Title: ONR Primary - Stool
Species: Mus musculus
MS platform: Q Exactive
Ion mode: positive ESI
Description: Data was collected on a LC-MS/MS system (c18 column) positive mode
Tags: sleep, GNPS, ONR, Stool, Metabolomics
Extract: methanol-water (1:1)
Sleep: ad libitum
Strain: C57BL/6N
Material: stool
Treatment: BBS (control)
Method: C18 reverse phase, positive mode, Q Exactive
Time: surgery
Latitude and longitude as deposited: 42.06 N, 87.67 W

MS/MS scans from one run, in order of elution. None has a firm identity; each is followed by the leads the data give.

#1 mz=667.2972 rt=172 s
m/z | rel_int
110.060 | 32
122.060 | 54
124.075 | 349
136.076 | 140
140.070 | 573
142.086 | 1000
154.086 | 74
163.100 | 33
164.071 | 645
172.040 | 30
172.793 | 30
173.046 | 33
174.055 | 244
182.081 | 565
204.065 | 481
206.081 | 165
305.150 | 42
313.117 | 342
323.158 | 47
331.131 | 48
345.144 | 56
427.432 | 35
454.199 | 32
Fragments with one fitting formula: 142.086 C7H12NO2+, 140.070 C7H10NO2+, 124.075 C7H10NO+.

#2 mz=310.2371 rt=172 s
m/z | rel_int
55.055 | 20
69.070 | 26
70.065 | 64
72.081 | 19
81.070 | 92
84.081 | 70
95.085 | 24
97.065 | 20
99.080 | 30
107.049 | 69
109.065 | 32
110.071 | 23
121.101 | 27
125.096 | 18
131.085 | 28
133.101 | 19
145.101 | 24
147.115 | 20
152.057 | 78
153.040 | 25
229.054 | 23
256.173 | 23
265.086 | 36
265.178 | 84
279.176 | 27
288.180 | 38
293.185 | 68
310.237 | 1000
Peaks explained: 107.049 C7H7O+, 84.081 C5H10N+, 81.070 C6H9+. Tentative composition C18H32NO3+. (p = 0.78)

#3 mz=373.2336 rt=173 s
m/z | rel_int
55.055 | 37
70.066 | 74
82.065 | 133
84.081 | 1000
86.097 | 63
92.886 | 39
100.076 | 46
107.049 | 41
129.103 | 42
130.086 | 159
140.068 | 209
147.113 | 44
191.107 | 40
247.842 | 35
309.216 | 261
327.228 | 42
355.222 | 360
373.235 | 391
Likely formula C18H32N2O6 ([M+H]+, ion C18H33N2O6+). (p = 0.74)

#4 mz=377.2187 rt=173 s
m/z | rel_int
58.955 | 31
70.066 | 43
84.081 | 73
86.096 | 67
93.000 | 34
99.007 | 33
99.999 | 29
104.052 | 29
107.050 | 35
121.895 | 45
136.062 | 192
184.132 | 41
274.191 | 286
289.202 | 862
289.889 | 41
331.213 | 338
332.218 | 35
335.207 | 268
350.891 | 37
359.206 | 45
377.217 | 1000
Losses from the precursor: CH2O2 to 331.213. Fragments with one fitting formula: 86.096 C5H12N+, 84.081 C5H10N+. Candidate ion formulas, none certain: C19H29N4O4+, score 0.52. The first would be C19H28N4O4 as [M+H]+.

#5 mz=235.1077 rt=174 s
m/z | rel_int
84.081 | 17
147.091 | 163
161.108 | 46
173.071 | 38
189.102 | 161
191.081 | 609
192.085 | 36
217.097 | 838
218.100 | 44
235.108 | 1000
Losses from the precursor: H2O to 217.097, CH2O2 to 189.102. Tentatively 4-(2-hydroxyethyl)-6,7-dimethyl-1H-quinoxaline-2,3-dione, Cc1cc2[nH]c(=O)c(=O)n(CCO)c2cc1C (C12H14N2O3, [M+H]+). (p = 0.56).
Structure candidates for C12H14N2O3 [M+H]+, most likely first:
4-(2-hydroxyethyl)-6,7-dimethyl-1H-quinoxaline-2,3-dione, Cc1cc2[nH]c(=O)c(=O)n(CCO)c2cc1C, p=0.56
something else, p=0.44

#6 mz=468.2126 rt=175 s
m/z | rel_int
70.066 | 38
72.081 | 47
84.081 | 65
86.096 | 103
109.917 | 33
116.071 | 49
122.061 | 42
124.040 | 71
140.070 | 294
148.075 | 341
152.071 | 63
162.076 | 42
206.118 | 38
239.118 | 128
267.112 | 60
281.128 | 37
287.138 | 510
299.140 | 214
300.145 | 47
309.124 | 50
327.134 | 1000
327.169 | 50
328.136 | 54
Candidate ion formulas, none certain: C25H30N3O6+, score 0.71. The first would be C25H29N3O6 as [M+H]+. If C25H30N3O6+: fragments: 327.134 C18H19N2O4+, 287.138 C16H19N2O3+, 148.075 C9H10NO+, 140.070 C7H10NO2+.

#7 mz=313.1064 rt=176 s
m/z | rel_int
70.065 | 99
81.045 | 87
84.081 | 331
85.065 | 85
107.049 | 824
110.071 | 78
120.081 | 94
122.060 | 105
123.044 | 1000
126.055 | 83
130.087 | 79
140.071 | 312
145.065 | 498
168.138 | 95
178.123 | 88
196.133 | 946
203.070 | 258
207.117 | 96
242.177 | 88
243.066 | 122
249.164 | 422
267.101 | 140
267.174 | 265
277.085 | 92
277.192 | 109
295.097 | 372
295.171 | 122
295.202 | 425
Losses from the precursor: H2O to 295.097, CH2O2 to 267.101. Fragments with one fitting formula: 123.044 C7H7O2+, 107.049 C7H7O+, 84.081 C5H10N+. Possible markers: 84.081 (lysine or pipecolate immonium).

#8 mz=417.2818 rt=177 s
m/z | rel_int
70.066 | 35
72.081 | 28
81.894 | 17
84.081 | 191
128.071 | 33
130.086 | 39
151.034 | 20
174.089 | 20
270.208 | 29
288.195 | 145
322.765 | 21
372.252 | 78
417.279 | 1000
Fragments with one fitting formula: 130.086 C6H12NO2+, 84.081 C5H10N+, 70.066 C4H8N+. Possible markers: 84.081 (lysine or pipecolate immonium), 70.066 (proline immonium).

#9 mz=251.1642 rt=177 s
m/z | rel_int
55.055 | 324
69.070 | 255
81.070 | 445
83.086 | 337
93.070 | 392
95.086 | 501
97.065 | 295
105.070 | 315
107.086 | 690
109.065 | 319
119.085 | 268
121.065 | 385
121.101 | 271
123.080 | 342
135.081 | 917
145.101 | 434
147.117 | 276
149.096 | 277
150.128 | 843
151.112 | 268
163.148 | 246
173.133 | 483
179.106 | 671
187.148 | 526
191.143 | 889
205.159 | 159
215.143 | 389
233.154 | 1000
Losses from the precursor: H2O to 233.154, 2 H2O to 215.143, C2H4O2 to 191.143, CH2O2 + H2O to 187.148. Fragments with one fitting formula: 135.081 C9H11O+, 107.086 C8H11+, 95.086 C7H11+.

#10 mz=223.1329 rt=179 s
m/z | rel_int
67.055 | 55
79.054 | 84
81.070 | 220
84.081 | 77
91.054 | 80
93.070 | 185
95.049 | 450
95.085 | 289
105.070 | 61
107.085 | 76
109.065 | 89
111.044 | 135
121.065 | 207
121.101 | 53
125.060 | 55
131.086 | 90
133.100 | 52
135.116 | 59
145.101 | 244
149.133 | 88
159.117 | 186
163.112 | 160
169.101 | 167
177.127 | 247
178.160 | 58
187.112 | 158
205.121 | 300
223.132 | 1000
Losses from the precursor: CH2O2 to 177.127, 3 H2O to 169.101, C2H4O2 to 163.112, CH2O2 + H2O to 159.117. Fragments with one fitting formula: 145.101 C11H13+, 95.085 C7H11+, 95.049 C6H7O+.

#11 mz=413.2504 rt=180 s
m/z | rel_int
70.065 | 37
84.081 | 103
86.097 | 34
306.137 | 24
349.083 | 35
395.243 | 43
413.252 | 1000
Fragments with one fitting formula: 86.097 C5H12N+, 84.081 C5H10N+, 70.065 C4H8N+. Possible markers: 86.097 (leucine or isoleucine immonium), 84.081 (lysine or pipecolate immonium), 70.065 (proline immonium).

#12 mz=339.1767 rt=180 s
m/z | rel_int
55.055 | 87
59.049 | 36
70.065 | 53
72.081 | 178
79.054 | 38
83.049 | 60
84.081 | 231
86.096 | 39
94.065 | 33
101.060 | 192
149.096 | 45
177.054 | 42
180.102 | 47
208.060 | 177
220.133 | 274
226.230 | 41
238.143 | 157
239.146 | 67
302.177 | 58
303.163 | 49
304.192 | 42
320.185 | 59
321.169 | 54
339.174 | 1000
Fragments with one fitting formula: 101.060 C5H9O2+, 84.081 C5H10N+, 72.081 C4H10N+. Possible markers: 84.081 (lysine or pipecolate immonium).

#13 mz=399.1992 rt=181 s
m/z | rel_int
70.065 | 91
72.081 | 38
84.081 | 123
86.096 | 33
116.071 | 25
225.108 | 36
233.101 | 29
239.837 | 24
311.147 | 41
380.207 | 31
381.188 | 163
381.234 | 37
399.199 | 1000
Fragments with one fitting formula: 84.081 C5H10N+, 72.081 C4H10N+, 70.065 C4H8N+. Possible markers: 84.081 (lysine or pipecolate immonium), 70.065 (proline immonium).

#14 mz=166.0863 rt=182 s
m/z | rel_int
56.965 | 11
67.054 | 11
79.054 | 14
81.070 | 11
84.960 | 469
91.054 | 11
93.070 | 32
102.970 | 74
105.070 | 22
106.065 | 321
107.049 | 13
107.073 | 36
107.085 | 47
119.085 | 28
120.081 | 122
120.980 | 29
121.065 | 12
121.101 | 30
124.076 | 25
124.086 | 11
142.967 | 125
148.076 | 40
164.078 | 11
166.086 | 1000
Losses from the precursor: CH2O2 to 120.081, C2H4O2 to 106.065. Fragment formulas: 148.076 C9H10NO+, 124.076 C7H10NO+, 120.081 C8H10N+, 107.085 C8H11+, 106.065 C7H8N+, 93.070 C7H9+. Likely formula C9H11NO2 ([M+H]+, ion C9H12NO2+).

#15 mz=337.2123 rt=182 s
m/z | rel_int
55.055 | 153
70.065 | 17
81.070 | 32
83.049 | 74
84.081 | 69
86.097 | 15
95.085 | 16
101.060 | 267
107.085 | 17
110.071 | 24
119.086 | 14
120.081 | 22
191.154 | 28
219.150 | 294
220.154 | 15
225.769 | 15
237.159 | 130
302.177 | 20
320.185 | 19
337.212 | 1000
Tentative composition C18H29N2O4+. This scan alone may not settle the call. (p = 0.72)
